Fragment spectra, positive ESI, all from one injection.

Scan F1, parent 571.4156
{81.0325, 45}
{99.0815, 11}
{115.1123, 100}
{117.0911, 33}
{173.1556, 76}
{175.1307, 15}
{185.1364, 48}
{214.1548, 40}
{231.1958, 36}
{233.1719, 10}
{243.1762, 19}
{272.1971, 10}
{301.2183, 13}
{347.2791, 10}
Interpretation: By mass alone: 117.0911 C6H13O2+, 115.1123 C7H15O+. Observed at 8.5 min.

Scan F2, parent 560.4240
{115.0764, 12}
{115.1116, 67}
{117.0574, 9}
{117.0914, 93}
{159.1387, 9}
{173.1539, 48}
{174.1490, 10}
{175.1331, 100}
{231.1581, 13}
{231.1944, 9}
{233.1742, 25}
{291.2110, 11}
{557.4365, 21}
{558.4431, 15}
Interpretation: By mass alone: 174.1490 C9H20NO2+, 173.1539 C10H21O2+, 117.0914 C6H13O2+. Observed at 8.5 min.

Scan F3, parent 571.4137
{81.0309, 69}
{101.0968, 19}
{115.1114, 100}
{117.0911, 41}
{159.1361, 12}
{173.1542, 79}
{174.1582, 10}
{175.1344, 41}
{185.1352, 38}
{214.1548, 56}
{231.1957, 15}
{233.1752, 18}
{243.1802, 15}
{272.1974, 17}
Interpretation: By mass alone: 173.1542 C10H21O2+, 117.0911 C6H13O2+, 101.0968 C6H13O+. Observed at 8.5 min.

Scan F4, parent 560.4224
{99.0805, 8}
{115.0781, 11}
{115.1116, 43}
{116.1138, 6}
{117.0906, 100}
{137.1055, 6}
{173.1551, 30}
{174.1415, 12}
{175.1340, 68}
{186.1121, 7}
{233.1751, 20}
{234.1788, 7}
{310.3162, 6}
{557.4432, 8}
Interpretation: By mass alone: 99.0805 C6H11O+. Observed at 8.5 min.

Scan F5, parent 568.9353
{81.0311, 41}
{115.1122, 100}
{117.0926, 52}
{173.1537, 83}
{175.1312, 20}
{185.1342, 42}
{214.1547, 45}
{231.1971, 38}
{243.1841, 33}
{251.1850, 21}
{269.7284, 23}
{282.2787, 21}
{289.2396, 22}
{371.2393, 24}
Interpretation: By mass alone: 173.1537 C10H21O2+, 115.1122 C7H15O+. Observed at 8.5 min.

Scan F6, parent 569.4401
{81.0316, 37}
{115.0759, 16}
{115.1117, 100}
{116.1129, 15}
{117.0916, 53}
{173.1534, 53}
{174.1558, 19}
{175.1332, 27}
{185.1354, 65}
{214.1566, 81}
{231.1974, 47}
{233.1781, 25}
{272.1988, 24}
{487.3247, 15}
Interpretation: By mass alone: 117.0916 C6H13O2+, 115.0759 C6H11O2+. Observed at 8.6 min.

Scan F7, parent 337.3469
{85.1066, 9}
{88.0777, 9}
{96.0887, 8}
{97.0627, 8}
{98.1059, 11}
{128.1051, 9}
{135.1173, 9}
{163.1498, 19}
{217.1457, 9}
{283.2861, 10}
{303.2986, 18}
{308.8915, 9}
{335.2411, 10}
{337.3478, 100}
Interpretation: Ion formula probably C23H45O+. A better scan would help confirm this. Observed at 8.6 min.

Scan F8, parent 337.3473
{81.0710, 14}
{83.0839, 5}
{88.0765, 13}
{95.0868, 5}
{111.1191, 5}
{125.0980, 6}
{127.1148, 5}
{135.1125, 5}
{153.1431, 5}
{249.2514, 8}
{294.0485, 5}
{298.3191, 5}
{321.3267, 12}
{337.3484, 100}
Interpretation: By mass alone: 135.1125 C5H15N2O2+. Observed at 8.6 min.

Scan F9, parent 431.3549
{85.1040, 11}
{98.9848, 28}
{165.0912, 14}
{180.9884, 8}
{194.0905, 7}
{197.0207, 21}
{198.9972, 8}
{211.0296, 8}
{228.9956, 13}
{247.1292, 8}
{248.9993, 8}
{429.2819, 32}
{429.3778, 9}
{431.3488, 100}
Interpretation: Ion formula probably C28H47O3+. A better scan would help confirm this. Observed at 8.7 min.

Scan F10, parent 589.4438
{87.0456, 25}
{101.0975, 20}
{115.1106, 46} "C7H15O+"
{117.0907, 98} "C6H13O2+"
{118.0959, 10}
{173.1558, 33}
{175.1336, 100} "C9H19O3+"
{177.1181, 17}
{216.1426, 11}
{233.1775, 36}
{235.1835, 10}
{310.2485, 12}
{368.8571, 10}
{537.1936, 11}
Interpretation: Ion formula probably C36H61O6+. A better scan would help confirm this. Observed at 8.7 min.

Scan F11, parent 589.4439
{81.0308, 8}
{87.0450, 5}
{101.0963, 12} "C6H13O+"
{115.0776, 10}
{115.1123, 45} "C7H15O+"
{117.0912, 100} "C6H13O2+"
{118.0963, 8}
{166.1281, 6}
{173.1553, 19}
{175.1330, 50} "C9H19O3+"
{233.1753, 27} "C12H25O4+"
{291.2184, 9}
{310.3137, 9}
{407.3018, 8}
Interpretation: Ion formula probably C36H61O6+. A better scan would help confirm this. Observed at 8.7 min.

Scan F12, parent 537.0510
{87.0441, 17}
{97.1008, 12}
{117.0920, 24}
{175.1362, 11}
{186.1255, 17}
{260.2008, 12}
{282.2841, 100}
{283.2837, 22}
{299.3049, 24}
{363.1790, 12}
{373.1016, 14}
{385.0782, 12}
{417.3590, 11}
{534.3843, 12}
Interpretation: Ion formula probably C14H23N2O16P2+. Some main peaks are unassigned, so the spectrum may be mixed. Observed at 8.7 min.

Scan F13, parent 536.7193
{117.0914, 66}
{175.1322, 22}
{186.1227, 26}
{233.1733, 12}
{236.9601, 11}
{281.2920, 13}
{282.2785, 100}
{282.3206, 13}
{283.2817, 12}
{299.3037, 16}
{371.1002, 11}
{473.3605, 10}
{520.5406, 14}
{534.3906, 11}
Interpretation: By mass alone: 117.0914 C6H13O2+. Observed at 8.7 min.

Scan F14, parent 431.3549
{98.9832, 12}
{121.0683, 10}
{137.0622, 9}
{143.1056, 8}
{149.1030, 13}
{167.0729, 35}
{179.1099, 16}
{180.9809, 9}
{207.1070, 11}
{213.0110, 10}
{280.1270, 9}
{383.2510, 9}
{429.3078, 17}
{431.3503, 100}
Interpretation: Ion formula probably C28H47O3+. A better scan would help confirm this. Observed at 8.8 min.

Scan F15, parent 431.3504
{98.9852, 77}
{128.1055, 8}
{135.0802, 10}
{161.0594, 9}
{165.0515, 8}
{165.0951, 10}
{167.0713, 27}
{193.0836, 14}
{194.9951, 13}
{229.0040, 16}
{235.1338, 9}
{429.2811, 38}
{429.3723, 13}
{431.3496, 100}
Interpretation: Ion formula probably C28H47O3+. A better scan would help confirm this. Some main peaks are unassigned, so the spectrum may be mixed. Observed at 8.8 min.

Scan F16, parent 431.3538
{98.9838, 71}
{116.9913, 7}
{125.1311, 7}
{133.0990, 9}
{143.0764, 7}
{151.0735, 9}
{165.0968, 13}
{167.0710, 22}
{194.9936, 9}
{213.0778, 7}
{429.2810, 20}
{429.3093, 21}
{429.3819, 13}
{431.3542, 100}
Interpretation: Ion formula probably C28H47O3+. A better scan would help confirm this. Observed at 8.8 min.

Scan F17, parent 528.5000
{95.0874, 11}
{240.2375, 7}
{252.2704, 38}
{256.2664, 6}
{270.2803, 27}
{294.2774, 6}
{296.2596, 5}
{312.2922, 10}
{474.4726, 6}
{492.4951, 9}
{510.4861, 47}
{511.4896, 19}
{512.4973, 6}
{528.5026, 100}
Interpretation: Unassigned. Observed at 8.9 min.

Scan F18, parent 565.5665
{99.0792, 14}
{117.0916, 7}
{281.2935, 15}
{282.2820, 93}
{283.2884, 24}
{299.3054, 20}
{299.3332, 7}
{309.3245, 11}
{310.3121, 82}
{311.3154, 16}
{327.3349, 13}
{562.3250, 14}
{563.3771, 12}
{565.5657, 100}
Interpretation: Ion formula probably C36H73N2O2+. Observed at 8.9 min.

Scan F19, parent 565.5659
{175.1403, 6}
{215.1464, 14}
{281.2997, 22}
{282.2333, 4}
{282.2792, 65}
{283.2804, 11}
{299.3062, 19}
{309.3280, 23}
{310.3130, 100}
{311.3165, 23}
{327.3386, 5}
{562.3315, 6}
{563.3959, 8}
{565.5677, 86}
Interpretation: Composition C36H73N2O2+; not identified further. A better scan would help confirm this. Observed at 8.9 min.

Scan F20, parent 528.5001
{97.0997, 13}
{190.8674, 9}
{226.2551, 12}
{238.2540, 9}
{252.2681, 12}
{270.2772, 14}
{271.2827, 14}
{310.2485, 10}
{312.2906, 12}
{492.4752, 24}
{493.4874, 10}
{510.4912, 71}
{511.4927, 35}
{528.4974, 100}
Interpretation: C32H66NO4+; most likely C32H65NO4 as [M+H]+. No structure assigned. Observed at 8.9 min.

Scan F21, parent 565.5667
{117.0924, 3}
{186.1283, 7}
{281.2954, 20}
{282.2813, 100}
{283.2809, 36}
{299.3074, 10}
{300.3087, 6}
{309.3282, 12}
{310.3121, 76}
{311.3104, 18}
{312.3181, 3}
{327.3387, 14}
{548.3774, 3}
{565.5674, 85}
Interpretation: Composition C36H73N2O2+; not identified further. A better scan would help confirm this. Observed at 8.9 min.

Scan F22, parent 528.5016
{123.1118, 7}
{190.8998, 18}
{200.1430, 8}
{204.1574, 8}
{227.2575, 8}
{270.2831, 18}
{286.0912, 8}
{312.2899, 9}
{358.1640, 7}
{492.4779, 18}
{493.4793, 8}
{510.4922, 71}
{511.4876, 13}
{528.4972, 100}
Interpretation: Composition C32H66NO4+; not identified further. A better scan would help confirm this. Observed at 8.9 min.

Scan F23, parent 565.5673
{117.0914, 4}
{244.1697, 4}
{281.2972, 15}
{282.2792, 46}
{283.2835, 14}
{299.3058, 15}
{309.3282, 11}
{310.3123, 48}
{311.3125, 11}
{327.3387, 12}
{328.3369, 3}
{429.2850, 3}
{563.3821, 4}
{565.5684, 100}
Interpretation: Composition C36H73N2O2+; not identified further. A better scan would help confirm this. Observed at 8.9 min.

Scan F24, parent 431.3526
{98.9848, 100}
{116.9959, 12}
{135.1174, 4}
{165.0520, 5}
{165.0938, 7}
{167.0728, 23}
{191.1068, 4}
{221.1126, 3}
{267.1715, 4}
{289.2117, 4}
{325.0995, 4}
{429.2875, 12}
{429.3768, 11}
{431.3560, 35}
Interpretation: Ion formula probably C28H47O3+. A better scan would help confirm this. Some main peaks are unassigned, so the spectrum may be mixed. Observed at 8.9 min.

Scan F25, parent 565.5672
{81.0331, 2}
{186.1256, 3}
{281.2986, 10}
{282.2802, 57} "C18H36NO+"
{283.2835, 9}
{284.2935, 2} "C18H38NO+"
{299.3065, 18} "C18H39N2O+"
{309.3259, 9} "C20H41N2+"
{310.3117, 47} "C20H40NO+"
{311.3138, 16}
{327.3387, 10}
{328.3427, 2}
{562.3296, 3}
{565.5672, 100} "C36H73N2O2+ (precursor)"
Interpretation: Likely N-[2-(hexadecanoylamino)ethyl]octadecanamide, CCCCCCCCCCCCCCCCCC(=O)NCCNC(=O)CCCCCCCCCCCCCCC or a close isomer (C36H72N2O2, [M+H]+). Observed at 8.9 min.
Chance of each structure for C36H72N2O2 [M+H]+: N-[2-(hexadecanoylamino)ethyl]octadecanamide, CCCCCCCCCCCCCCCCCC(=O)NCCNC(=O)CCCCCCCCCCCCCCC, p=72%; other, p=28%

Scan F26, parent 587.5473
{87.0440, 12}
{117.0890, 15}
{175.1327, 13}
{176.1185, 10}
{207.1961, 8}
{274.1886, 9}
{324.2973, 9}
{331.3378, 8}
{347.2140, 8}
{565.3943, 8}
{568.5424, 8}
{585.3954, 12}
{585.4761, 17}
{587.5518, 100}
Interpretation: Ion formula probably C36H72N2NaO2+. Another ion of the same compound would help confirm this. Observed at 8.9 min.

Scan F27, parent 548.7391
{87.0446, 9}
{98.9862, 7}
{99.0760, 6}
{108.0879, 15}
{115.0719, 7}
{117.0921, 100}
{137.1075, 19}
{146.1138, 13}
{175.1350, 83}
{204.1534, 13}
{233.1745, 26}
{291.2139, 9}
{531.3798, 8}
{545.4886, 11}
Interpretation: By mass alone: 137.1075 C8H13N2+, 87.0446 C4H7O2+. Observed at 9.0 min.

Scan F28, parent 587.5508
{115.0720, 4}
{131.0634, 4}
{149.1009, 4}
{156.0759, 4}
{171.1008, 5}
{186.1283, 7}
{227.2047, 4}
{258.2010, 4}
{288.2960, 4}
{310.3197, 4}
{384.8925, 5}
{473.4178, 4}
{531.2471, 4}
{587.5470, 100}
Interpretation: Ion formula probably C36H72N2NaO2+. Another ion of the same compound would help confirm this. Observed at 9.0 min.

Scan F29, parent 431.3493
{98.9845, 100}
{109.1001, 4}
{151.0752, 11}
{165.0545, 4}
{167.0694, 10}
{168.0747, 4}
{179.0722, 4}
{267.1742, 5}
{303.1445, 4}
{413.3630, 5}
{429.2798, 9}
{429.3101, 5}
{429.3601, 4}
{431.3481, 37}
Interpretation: Ion formula probably C28H47O3+. A better scan would help confirm this. Some main peaks are unassigned, so the spectrum may be mixed. Observed at 9.0 min.

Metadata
Source: Homo sapiens
MS platform: maXis impact HD
Study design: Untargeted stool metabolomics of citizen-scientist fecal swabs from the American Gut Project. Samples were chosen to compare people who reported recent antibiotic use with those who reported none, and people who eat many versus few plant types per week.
Material: stool (fecal swab)
Method: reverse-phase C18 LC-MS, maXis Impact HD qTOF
Extract: 90% ethanol-water
Title: American Gut Phase 1 - Metabolomics
